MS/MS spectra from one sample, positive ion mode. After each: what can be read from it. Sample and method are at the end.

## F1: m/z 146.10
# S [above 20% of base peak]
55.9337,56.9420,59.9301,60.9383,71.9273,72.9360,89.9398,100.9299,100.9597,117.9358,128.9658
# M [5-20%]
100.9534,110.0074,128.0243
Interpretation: Likely inorganic or metal-containing ion. Elutes at 72 s.

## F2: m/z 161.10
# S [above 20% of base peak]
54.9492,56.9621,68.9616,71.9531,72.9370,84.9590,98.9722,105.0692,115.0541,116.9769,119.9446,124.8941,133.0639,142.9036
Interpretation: Likely inorganic or metal-containing ion. A better scan would help confirm this. Elutes at 73 s.

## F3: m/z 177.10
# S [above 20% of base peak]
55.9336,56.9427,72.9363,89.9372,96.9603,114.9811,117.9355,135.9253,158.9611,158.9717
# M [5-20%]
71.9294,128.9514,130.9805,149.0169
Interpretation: Likely inorganic or metal-containing ion. Elutes at 73 s.

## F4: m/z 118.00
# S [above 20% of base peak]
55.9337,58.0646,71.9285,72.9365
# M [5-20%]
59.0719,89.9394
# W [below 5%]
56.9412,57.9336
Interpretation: Likely inorganic or metal-containing ion. Elutes at 73 s.

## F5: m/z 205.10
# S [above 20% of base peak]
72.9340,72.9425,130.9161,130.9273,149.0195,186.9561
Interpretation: Likely inorganic or metal-containing ion. A better scan would help confirm this. Elutes at 73 s.

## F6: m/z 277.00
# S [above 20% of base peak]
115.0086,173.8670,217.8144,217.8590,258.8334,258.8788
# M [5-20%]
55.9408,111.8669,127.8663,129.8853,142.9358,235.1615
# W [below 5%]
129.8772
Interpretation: Likely inorganic or metal-containing ion. A better scan would help confirm this. Elutes at 73 s.

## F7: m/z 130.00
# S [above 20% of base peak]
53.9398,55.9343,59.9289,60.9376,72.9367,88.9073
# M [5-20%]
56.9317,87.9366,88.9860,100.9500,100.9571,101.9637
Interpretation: Likely inorganic or metal-containing ion. Elutes at 73 s.

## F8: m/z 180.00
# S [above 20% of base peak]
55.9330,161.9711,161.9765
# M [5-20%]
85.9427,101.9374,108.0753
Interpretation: Likely inorganic or metal-containing ion. Elutes at 73 s.

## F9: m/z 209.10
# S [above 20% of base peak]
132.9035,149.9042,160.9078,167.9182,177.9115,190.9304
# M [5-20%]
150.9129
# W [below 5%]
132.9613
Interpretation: Likely inorganic or metal-containing ion. Elutes at 73 s.

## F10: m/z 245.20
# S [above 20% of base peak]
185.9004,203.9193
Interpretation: Likely inorganic or metal-containing ion. A better scan would help confirm this. Elutes at 74 s.

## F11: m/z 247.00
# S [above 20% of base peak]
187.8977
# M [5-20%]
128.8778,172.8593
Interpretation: Likely inorganic or metal-containing ion. A better scan would help confirm this. Elutes at 74 s.

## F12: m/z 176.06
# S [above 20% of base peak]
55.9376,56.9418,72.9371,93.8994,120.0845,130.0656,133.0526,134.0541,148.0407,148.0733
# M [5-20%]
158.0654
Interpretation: Likely inorganic or metal-containing ion. A better scan would help confirm this. Elutes at 74 s.

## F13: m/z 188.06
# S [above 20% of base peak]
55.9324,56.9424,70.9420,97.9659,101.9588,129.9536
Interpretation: Likely inorganic or metal-containing ion. A better scan would help confirm this. Elutes at 74 s.

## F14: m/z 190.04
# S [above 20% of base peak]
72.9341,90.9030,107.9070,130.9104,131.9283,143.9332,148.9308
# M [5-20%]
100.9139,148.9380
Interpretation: Likely inorganic or metal-containing ion. A better scan would help confirm this. Elutes at 74 s.

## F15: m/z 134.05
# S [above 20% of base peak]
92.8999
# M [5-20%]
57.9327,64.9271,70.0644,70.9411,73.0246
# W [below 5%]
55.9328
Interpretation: Likely inorganic or metal-containing ion. Elutes at 74 s.

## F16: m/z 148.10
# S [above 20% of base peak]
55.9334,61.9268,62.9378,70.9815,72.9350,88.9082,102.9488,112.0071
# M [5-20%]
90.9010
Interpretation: Likely inorganic or metal-containing ion. A better scan would help confirm this. Elutes at 75 s.

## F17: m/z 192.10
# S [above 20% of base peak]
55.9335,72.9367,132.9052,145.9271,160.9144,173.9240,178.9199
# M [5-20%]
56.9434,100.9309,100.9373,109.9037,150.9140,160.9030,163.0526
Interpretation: Likely inorganic or metal-containing ion. Elutes at 75 s.

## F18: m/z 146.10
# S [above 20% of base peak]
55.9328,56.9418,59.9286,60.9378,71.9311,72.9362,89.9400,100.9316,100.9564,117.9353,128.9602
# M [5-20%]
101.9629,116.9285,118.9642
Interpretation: Likely inorganic or metal-containing ion. Elutes at 75 s.

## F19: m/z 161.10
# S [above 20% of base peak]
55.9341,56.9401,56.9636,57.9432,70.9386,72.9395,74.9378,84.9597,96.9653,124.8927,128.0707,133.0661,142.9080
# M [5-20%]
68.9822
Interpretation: Likely inorganic or metal-containing ion. The spectrum may be mixed. Elutes at 75 s.

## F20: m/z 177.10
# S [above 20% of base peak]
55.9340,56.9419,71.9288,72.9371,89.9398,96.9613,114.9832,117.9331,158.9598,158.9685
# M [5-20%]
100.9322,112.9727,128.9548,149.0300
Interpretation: Likely inorganic or metal-containing ion. Elutes at 75 s.

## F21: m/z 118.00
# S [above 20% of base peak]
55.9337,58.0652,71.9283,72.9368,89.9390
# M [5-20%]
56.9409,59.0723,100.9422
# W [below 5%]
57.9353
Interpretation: Likely inorganic or metal-containing ion. Elutes at 75 s.

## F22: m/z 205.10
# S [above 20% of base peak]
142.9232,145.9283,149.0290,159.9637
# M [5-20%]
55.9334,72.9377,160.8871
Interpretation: Likely inorganic or metal-containing ion. A better scan would help confirm this. Elutes at 75 s.

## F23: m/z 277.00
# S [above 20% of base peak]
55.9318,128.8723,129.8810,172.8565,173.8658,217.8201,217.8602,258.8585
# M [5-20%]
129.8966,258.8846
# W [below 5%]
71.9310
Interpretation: Likely inorganic or metal-containing ion. A better scan would help confirm this. Elutes at 75 s.

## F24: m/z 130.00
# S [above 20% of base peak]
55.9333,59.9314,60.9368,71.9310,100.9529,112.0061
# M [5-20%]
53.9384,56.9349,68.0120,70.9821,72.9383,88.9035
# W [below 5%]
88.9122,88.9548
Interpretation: Likely inorganic or metal-containing ion. Elutes at 76 s.

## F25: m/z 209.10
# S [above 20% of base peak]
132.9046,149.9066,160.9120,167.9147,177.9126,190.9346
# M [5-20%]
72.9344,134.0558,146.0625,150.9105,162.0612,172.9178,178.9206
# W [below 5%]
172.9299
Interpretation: Likely inorganic or metal-containing ion. Elutes at 76 s.

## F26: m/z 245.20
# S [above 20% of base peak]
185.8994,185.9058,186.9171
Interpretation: Likely inorganic or metal-containing ion. A better scan would help confirm this. Elutes at 76 s.

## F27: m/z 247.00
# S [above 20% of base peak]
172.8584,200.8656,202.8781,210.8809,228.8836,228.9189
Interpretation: Likely inorganic or metal-containing ion. A better scan would help confirm this. Elutes at 76 s.

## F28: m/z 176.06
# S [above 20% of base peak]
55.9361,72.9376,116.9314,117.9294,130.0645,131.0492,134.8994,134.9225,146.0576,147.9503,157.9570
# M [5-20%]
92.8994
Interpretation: Likely inorganic or metal-containing ion. A better scan would help confirm this. Elutes at 76 s.

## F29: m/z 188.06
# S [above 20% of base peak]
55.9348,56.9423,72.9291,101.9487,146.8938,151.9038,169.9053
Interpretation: Likely inorganic or metal-containing ion. A better scan would help confirm this. Elutes at 76 s.

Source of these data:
Acquired on: ABI Sciex 5600 TripleTOF
Run type: standard
Sample: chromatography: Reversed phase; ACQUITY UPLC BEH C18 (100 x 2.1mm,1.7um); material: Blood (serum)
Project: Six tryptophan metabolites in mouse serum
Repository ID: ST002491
